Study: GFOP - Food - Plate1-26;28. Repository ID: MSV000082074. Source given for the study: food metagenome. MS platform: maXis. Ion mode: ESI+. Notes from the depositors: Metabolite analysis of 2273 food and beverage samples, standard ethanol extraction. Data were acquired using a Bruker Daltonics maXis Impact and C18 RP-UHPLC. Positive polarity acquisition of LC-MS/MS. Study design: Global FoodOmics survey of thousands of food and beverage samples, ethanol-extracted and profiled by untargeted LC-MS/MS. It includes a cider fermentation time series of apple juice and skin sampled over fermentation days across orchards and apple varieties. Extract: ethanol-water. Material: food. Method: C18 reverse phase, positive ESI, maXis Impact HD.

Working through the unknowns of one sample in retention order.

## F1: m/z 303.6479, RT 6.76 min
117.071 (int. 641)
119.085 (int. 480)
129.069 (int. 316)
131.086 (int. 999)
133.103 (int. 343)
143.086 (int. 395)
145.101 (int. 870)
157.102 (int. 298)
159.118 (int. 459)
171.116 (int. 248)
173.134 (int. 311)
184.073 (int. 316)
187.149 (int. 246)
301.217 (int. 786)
Unknown.

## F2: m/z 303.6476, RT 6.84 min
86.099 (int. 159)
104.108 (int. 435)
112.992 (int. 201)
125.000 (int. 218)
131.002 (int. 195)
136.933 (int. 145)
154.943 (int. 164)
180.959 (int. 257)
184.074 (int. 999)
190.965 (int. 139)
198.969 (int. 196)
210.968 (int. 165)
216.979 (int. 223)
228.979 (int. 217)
No confident match or formula.

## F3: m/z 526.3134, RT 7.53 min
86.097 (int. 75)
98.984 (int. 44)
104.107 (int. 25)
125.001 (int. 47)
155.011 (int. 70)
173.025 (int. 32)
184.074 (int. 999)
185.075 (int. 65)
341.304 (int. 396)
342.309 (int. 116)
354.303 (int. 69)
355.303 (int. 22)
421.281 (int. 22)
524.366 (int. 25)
Tentatively the lipid LPS 18:0 (C24H48NO9P, [M+H]+).
Peak formulas, by exact mass: 86.097 C5H12N+; 98.984 H4O4P+; 125.001 C2H6O4P+; 155.011 C3H8O5P+; 184.074 C5H15NO4P+; 354.303 C21H40NO3+
